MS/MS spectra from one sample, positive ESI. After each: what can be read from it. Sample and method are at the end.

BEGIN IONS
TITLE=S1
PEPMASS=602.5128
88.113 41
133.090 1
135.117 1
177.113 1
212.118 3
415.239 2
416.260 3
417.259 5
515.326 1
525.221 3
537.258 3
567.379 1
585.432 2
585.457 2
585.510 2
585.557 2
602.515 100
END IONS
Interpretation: Low-mass fragments fit 88.113 C5H14N+. Ranked ion formulas (unconfirmed): C38H68NO4+ 0.16. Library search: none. Eluted at 9.0 min.

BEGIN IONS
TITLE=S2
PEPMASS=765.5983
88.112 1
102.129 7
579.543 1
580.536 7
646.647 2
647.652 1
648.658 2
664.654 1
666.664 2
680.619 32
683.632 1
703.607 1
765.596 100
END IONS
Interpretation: Ion formula probably C47H82NaO6+. Another ion of the same compound would help confirm this. Eluted at 9.1 min.

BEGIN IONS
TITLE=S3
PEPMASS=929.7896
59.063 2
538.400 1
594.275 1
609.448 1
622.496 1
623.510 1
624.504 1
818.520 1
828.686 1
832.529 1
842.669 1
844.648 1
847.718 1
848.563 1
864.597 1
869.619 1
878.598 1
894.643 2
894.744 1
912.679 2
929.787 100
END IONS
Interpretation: Ion formula probably C57H105N2O7+. Another ion of the same compound would help confirm this. Eluted at 9.3 min.

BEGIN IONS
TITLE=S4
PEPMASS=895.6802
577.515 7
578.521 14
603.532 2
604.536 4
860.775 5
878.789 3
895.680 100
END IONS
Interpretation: Ion formula probably C57H92NaO6+. Eluted at 9.6 min.
Peaks:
  577.515 C35H70NaO4+
  895.680 precursor

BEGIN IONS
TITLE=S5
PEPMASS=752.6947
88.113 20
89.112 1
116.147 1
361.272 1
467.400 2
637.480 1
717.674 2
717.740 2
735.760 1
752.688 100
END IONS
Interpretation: Low-mass fragments fit 88.113 C5H14N+. Ranked ion formulas (unconfirmed): C50H90NO3+ 0.13. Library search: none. Eluted at 9.9 min.

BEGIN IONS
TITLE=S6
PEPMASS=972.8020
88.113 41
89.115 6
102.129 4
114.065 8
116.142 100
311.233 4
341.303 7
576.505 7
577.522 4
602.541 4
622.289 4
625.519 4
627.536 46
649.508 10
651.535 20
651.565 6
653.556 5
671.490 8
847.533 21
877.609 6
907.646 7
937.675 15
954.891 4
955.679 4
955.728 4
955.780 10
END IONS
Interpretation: The ion is C63H106NO6+. Eluted at 10.4 min.

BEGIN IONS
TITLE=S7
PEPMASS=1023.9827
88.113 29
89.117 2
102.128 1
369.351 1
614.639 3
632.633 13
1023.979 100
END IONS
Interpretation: Low-mass fragments fit 102.128 C6H16N+, 88.113 C5H14N+. No confident formula. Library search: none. Eluted at 10.5 min.

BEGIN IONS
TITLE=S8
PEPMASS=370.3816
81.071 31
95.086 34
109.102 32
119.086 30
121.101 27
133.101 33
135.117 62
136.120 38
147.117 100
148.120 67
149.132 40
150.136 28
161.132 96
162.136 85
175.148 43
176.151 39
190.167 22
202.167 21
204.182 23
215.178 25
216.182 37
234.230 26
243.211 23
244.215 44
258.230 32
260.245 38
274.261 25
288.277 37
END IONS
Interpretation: Low-mass fragments fit 161.132 C12H17+, 149.132 C11H17+, 147.117 C11H15+, 135.117 C10H15+, 133.101 C10H13+, 121.101 C9H13+, 119.086 C9H11+, 109.102 C8H13+, 95.086 C7H11+. No confident formula. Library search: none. Eluted at 10.7 min.

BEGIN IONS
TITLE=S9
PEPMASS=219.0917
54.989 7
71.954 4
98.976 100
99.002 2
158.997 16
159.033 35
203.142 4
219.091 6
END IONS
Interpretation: Reads as metal adduct ion. Confidence 0.71. Eluted at 11.1 min.

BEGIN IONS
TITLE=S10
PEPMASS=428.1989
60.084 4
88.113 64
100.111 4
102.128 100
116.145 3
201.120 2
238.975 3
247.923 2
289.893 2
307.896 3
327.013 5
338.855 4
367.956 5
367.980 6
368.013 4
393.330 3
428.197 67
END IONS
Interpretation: Low-mass fragments fit 102.128 C6H16N+, 88.113 C5H14N+. Ranked ion formulas (unconfirmed): C24H31NO4P+ 0.37; C25H31ClNO3+ 0.10. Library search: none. Eluted at 11.2 min.

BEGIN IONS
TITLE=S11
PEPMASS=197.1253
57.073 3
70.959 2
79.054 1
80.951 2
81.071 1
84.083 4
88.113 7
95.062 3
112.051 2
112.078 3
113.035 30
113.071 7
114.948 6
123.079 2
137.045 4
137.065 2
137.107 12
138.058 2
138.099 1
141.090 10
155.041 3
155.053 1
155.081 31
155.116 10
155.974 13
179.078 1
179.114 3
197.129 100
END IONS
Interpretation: Losses from the precursor: C2H2O to 155.116. Low-mass fragments fit 88.113 C5H14N+. No confident formula. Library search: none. Eluted at 12.3 min.

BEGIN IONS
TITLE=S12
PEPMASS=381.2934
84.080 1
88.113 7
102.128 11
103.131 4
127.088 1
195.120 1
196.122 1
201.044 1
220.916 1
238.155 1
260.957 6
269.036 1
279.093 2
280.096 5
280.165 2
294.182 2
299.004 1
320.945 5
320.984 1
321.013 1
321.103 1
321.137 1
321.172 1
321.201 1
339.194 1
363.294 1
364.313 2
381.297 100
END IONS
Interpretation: Low-mass fragments fit 127.088 C6H11N2O+, 102.128 C6H16N+, 88.113 C5H14N+, 84.080 C5H10N+. No confident formula. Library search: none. Eluted at 12.5 min.

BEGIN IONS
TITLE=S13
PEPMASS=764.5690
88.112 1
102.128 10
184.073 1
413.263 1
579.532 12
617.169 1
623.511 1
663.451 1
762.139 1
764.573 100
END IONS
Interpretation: Low-mass fragments fit 102.128 C6H16N+, 88.112 C5H14N+. No confident formula. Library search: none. Eluted at 13.1 min.

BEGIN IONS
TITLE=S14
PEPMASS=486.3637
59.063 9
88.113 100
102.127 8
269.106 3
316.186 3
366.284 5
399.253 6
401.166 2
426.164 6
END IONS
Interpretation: Low-mass fragments fit 102.127 C6H16N+, 88.113 C5H14N+. No confident formula. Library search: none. Eluted at 14.1 min.

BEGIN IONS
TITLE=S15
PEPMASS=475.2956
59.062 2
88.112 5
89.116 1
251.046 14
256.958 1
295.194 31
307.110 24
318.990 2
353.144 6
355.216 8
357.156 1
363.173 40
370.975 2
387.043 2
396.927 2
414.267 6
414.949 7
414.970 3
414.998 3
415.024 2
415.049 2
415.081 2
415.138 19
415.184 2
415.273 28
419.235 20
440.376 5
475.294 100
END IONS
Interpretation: Losses from the precursor: C4H8 to 419.235, C2H4O2 to 415.273. Low-mass fragments fit 88.112 C5H14N+. No confident formula. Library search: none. Eluted at 14.6 min.

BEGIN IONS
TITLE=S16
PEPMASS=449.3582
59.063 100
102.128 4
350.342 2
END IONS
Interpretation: Ion formula probably C26H50NaO4+. Another ion of the same compound would help confirm this. Eluted at 14.9 min.

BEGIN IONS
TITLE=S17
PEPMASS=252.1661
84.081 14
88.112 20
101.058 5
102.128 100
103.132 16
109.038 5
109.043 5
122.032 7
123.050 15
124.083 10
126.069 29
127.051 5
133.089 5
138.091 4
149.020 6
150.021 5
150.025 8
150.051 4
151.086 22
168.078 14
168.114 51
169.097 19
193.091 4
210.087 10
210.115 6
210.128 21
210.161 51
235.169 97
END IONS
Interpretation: Low-mass fragments fit 88.112 C5H14N+, 84.081 C5H10N+. No confident formula. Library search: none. Eluted at 17.9 min.

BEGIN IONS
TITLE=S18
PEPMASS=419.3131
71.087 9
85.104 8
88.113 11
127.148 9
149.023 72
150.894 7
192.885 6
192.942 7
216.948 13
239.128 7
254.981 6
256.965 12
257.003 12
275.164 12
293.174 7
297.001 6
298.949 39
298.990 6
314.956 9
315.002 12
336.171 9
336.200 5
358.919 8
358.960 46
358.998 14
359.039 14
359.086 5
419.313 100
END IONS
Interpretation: Ion C26H43O4+, likely [M+H]+ of C26H42O4; structure open. Eluted at 19.0 min.

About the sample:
Sample origin: Rattus norvegicus
Strain: high capacity runner (HCR)
Treatment: untrained control
Sex: Male
Time: 4 week of age
Material: plasma
Method: RP LC-QTOF
Study: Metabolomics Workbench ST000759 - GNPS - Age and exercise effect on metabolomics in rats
